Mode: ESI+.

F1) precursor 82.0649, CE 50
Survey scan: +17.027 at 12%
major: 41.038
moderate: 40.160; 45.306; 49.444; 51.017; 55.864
The ion is C5H8N+. A better scan would help confirm this. Observed at 0.9 min.
Peak formulas, by exact mass: 41.038: C3H5+ loss of C2H3N

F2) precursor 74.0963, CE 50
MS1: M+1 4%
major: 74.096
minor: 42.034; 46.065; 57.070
The ion is C4H12N+. Class: Organonitrogen compounds. Observed at 0.9 min.
Peak formulas, by exact mass: 46.065: C2H8N+ loss of C2H4; 57.070: C4H9+ loss of NH3; 74.096: C4H12N+ precursor

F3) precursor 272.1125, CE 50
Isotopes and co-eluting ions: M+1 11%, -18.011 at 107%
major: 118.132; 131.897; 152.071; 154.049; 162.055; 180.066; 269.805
Ion C12H18NO6+, likely [M+H]+ of C12H17NO6; structure open. Observed at 0.9 min.
Peak formulas, by exact mass: 152.071: C8H10NO2+; 154.049: C7H8NO3+; 162.055: C9H8NO2+; 180.066: C9H10NO3+ loss of C3H8O3

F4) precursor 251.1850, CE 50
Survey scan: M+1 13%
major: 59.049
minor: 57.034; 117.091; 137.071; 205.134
[M+H]+ of C12H26O5; best candidate, uncertain: Tetrapropylene glycol, CC(O)COC(C)COC(C)COC(C)CO. Class: Organooxygen compounds. Observed at 0.9 min.
Structure candidates for C12H26O5 [M+H]+, most likely first: Tetrapropylene glycol, CC(O)COC(C)COC(C)COC(C)CO, p=0.52; CC(O)COCC(C)OC(C)COCC(C)O, p=0.07; 1-[2-[2-(2-hydroxypropoxy)propoxy]propoxy]propan-2-ol, CC(O)COCC(C)OCC(C)OCC(C)O, p=0.06; 3-[3-[3-(3-hydroxypropoxy)propoxy]propoxy]propan-1-ol, OCCCOCCCOCCCOCCCO, p=0.04; none of these, p=0.31
Peak formulas, by exact mass: 57.034: C3H5O+; 59.049: C3H7O+

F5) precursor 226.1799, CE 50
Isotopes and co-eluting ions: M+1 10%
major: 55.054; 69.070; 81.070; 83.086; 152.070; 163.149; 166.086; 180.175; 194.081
Best ion formula, uncertain: C13H24NO2+. Observed at 0.9 min.

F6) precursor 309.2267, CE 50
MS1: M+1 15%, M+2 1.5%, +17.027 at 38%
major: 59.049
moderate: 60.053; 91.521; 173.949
[M+H]+ of C15H32O6; a weak lead is PPG (5), CC(O)COC(C)COC(C)COC(C)COC(C)CO or something close to it. Observed at 0.9 min.
Structure candidates for C15H32O6 [M+H]+, most likely first: PPG (5), CC(O)COC(C)COC(C)COC(C)COC(C)CO, p=0.42; none of these, p=0.58
Peak formulas, by exact mass: 59.049: C3H7O+

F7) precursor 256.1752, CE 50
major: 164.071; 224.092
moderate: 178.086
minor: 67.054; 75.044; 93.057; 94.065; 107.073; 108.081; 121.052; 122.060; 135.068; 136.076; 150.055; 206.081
The ion is C10H26NO6+. A better scan would help confirm this. Some main peaks are unassigned, so the spectrum may be mixed. The spectrum may be mixed. Observed at 0.9 min.

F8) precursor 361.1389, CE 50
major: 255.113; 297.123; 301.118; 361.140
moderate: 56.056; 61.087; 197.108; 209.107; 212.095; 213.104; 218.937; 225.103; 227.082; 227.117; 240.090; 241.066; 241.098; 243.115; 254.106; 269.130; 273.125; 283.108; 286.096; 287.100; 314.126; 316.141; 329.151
Best ion formula, uncertain: C18H21N2O6+. The spectrum may be mixed. Observed at 0.9 min.
Peak formulas, by exact mass: 197.108: C13H13N2+; 209.107: C14H13N2+; 212.095: C13H12N2O+•; 227.082: C13H11N2O2+; 227.117: C14H15N2O+; 241.098: C14H13N2O2+; 255.113: C15H15N2O2+; 283.108: C16H15N2O3+ loss of C2H6O3; 297.123: C17H17N2O3+ loss of CH2O2 + H2O; 301.118: C16H17N2O4+ loss of C2H4O2; 314.126: C17H18N2O4+•; 316.141: C17H20N2O4+•; 361.140: C18H21N2O6+ precursor

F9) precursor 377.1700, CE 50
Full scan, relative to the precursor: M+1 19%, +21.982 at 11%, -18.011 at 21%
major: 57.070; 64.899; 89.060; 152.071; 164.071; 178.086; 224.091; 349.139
Best ion formula, uncertain: C19H25N2O6+. A better scan would help confirm this. Observed at 0.9 min.
Peak formulas, by exact mass: 57.070: C4H9+; 89.060: C4H9O2+; 152.071: C8H10NO2+; 164.071: C9H10NO2+; 178.086: C10H12NO2+; 224.091: C11H14NO4+; 349.139: C17H21N2O6+ loss of C2H4

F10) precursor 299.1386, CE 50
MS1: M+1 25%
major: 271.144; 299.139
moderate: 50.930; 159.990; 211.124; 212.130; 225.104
Best ion formula, uncertain: C17H19N2O3+. A better scan would help confirm this. Observed at 0.9 min.

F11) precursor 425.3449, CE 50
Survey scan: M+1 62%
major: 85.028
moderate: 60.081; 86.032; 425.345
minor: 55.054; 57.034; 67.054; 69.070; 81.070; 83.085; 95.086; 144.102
The ion is C25H46NO4+. The selected precursor is its M+1 isotope peak. Observed at 0.9 min.

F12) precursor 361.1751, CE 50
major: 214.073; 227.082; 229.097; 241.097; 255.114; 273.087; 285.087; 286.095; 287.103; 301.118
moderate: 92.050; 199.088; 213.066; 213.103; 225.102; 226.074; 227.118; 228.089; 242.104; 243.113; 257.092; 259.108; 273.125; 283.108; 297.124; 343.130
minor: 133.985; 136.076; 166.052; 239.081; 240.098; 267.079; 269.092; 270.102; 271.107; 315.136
Ion C19H25N2O5+, likely [M+H]+ of C19H24N2O5; structure open. A better scan would help confirm this. The spectrum may be mixed. Observed at 0.9 min.
Peak formulas, by exact mass: 92.050: C6H6N+; 136.076: C8H10NO+; 213.066: C12H9N2O2+; 213.103: C13H13N2O+; 214.073: C12H10N2O2+•; 225.102: C14H13N2O+; 226.074: C13H10N2O2+•; 227.118: C14H15N2O+; 228.089: C13H12N2O2+•; 229.097: C13H13N2O2+; 241.097: C14H13N2O2+; 243.113: C14H15N2O2+; 257.092: C14H13N2O3+; 259.108: C14H15N2O3+; 271.107: C15H15N2O3+ loss of C4H10O2; 273.087: C14H13N2O4+ loss of C5H12O; 283.108: C16H15N2O3+ loss of C3H10O2; 286.095: C15H14N2O4+•; 287.103: C15H15N2O4+ loss of C4H10O; 301.118: C16H17N2O4+ loss of C3H8O

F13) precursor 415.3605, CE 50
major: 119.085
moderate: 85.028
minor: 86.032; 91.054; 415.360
The ion is C24H48NO4+. Class: Fatty Acyls. The selected precursor is its M+1 isotope peak. The spectrum may be mixed. Observed at 0.9 min.

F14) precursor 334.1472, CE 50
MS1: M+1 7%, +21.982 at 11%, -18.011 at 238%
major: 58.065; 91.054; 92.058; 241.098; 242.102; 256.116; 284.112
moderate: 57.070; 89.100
Best ion formula, uncertain: C17H21N2O5+. The selected precursor is its M+1 isotope peak. Observed at 0.9 min.

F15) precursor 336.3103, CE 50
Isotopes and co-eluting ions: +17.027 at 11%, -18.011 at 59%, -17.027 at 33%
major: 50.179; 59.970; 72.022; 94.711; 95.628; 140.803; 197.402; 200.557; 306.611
The ion is C18H42NO4+. A better scan would help confirm this. Some main peaks are unassigned, so the spectrum may be mixed. Observed at 0.9 min.

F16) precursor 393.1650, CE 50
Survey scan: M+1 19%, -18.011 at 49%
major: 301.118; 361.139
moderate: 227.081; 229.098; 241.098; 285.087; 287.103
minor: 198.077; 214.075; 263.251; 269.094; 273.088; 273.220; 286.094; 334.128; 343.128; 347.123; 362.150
Best ion formula, uncertain: C19H25N2O7+. Observed at 0.9 min.
Peak formulas, by exact mass: 227.081: C13H11N2O2+; 229.098: C13H13N2O2+; 287.103: C15H15N2O4+; 301.118: C16H17N2O4+ loss of C3H8O3; 334.128: C17H20NO6+ loss of C2H5NO; 343.128: C18H19N2O5+ loss of CH6O2; 347.123: C17H19N2O6+ loss of C2H6O; 361.139: C18H21N2O6+ loss of CH4O

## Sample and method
Sample origin: Homo sapiens (uninfected)
Mass spectrometer: Thermo Orbitrap Exploris 240
Run details: dose: 41 µM; health: uninfected; time: 8 h; material: red blood cells; chromatography: HILIC; Atlantis Premier BEH Z-HILIC (100 x 2.1mm, 1.7um)
Dataset: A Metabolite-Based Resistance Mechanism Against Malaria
